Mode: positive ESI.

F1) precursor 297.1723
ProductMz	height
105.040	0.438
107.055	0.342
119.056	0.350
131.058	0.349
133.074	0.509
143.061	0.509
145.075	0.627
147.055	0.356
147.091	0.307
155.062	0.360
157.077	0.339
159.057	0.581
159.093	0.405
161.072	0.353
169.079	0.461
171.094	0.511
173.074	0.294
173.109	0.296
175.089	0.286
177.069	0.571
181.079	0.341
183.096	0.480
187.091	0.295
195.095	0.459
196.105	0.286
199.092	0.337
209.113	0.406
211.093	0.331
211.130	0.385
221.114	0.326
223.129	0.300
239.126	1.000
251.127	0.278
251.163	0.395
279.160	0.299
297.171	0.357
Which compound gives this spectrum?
Losses from the precursor: H2O to 279.160. Low-mass fragments fit 147.055 C8H7N2O+, 145.075 C9H9N2+, 143.061 C9H7N2+. RT 3.5 min.

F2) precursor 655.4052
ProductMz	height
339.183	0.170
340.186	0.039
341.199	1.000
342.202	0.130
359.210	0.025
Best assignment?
Candidate ion formulas, none certain: C34H56N4NaO7+, score 0.19. RT 4.6 min.

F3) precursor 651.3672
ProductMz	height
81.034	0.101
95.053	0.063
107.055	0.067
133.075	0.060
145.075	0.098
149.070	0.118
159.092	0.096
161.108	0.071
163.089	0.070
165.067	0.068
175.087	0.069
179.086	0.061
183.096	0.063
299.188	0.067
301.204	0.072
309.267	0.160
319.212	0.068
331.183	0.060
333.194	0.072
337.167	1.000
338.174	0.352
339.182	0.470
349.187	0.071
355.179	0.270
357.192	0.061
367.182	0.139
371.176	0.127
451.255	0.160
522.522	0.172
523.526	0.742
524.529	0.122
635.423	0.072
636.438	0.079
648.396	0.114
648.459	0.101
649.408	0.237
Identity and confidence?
Low-mass fragments fit 161.108 C10H13N2+. RT 7.8 min.

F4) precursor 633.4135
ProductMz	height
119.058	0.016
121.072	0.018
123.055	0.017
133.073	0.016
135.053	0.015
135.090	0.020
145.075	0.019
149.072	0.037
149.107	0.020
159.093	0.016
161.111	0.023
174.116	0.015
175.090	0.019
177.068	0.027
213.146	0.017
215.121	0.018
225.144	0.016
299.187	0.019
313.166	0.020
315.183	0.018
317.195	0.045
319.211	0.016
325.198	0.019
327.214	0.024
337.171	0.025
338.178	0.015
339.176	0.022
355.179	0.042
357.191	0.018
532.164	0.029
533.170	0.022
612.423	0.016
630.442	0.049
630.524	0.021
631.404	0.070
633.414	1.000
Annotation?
Low-mass fragments fit 149.107 C9H13N2+, 123.055 C6H7N2O+. RT 8.1 min.

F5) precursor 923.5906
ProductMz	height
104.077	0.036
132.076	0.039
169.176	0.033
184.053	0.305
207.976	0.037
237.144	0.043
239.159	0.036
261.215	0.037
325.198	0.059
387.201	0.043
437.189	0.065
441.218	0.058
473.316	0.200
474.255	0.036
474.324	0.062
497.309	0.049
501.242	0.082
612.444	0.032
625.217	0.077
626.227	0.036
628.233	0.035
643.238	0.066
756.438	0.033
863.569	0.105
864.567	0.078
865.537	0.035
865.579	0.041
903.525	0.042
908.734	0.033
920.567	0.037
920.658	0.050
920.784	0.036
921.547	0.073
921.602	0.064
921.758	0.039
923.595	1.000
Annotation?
Losses from the precursor: C2H4O2 to 863.569. RT 8.3 min.

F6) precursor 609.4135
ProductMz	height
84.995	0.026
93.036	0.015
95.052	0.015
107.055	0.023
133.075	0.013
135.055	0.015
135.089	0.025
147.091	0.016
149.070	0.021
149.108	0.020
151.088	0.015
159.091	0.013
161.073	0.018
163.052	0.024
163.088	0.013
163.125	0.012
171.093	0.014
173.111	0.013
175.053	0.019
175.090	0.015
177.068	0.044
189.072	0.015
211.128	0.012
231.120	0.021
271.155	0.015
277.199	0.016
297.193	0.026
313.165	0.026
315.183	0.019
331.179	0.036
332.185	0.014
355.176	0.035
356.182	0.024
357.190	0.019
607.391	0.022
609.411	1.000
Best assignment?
Low-mass fragments fit 149.108 C9H13N2+, 149.070 C8H9N2O+. RT 8.3 min.

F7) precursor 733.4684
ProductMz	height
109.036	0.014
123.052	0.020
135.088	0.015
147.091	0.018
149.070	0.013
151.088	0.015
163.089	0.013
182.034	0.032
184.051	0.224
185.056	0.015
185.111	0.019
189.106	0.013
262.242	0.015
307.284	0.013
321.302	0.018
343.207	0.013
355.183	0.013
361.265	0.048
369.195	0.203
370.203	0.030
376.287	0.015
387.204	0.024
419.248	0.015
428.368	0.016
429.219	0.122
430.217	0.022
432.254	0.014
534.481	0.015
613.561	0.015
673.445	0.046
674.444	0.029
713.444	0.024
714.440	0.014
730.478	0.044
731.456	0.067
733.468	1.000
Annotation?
Losses from the precursor: C2H4O2 to 673.445. RT 8.8 min.

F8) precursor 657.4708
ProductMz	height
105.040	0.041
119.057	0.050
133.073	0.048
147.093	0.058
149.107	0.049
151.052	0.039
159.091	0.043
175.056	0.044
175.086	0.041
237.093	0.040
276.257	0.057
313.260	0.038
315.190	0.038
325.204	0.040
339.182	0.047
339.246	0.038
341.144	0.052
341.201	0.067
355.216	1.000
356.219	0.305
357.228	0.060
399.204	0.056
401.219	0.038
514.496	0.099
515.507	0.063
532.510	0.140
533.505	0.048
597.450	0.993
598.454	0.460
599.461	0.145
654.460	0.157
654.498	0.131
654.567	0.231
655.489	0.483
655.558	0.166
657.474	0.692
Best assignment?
Ion formula probably C38H66NaO7+. This scan alone may not settle the call. RT 9.8 min.

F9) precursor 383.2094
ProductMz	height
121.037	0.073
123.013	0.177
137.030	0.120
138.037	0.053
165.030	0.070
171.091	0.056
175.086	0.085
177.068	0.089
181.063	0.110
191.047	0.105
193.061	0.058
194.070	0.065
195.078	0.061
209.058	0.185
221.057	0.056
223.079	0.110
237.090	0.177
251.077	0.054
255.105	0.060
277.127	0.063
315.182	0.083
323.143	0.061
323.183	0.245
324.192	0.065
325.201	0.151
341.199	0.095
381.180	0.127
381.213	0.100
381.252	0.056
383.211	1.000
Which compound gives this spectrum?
Losses from the precursor: C2H2O to 341.199. Low-mass fragments fit 171.091 C11H11N2+. RT 12.1 min.

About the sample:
Organism or sample type: Sarcophyton trocheliophorum
Mass spectrometer: maXis
Study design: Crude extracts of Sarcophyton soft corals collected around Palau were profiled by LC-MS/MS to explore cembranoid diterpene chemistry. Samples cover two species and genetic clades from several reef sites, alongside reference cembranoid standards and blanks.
Latitude and longitude as deposited: 7.27 N, 134.53 E
Setting: Short Drop-Off
Material: soft coral crude extract
Method: C18 reverse phase, ESI positive, maXis
Extract: dichloromethane-methanol (1:1)
Title: Sarcophyton coral samples from Palau
